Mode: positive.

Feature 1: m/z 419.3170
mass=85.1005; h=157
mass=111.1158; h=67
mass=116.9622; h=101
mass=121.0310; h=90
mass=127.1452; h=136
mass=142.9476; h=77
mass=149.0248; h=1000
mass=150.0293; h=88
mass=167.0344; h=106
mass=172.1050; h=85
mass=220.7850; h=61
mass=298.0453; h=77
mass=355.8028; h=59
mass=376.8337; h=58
Ion C26H43O4+, likely [M+H]+ of C26H42O4; structure open. Much of the strong signal is not assigned to this ion. Elutes at 518 s.

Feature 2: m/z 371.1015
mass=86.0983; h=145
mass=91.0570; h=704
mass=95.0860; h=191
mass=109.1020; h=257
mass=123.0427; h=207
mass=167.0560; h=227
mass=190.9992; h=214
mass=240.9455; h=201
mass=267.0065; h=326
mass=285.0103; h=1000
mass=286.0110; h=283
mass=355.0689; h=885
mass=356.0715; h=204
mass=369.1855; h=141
Small ions: 109.1020 C8H13+, 95.0860 C7H11+. Elutes at 588 s.

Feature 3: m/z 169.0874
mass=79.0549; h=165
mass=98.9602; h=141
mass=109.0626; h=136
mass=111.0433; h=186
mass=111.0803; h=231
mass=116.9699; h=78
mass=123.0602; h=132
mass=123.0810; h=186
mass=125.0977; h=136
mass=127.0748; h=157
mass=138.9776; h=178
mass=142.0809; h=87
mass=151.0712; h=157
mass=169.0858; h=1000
Ion formula C9H13O3+; adduct and structure open. This scan alone may not settle the call. Elutes at 536 s.

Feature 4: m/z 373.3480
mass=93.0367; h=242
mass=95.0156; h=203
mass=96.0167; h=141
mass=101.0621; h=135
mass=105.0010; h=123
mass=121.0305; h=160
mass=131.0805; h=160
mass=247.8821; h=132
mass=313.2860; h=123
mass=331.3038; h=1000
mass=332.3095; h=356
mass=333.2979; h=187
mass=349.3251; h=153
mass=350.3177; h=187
No confident match or formula. Elutes at 469 s.

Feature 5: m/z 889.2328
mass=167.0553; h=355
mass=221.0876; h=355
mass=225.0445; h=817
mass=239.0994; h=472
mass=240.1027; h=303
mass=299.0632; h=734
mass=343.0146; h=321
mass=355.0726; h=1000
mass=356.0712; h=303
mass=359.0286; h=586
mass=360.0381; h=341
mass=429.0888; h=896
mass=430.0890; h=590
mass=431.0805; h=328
Reads as siloxane background ion. This scan alone may not settle the call. Elutes at 596 s.

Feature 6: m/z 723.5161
mass=85.0997; h=115
mass=97.0626; h=102
mass=179.1113; h=126
mass=186.1125; h=124
mass=193.0309; h=96
mass=292.1227; h=93
mass=327.0162; h=102
mass=327.2851; h=132
mass=441.3130; h=124
mass=537.4880; h=118; label=C34H65O4+
mass=549.3992; h=115
mass=551.5047; h=1000; label=C35H67O4+
mass=552.5070; h=505
mass=553.5189; h=214; label=C35H69O4+
Tentative composition C38H76O10P+. Elutes at 517 s.

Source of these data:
Instrument: maXis
Study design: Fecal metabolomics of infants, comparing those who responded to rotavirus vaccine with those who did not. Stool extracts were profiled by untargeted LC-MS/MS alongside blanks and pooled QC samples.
Run type: blank
Title: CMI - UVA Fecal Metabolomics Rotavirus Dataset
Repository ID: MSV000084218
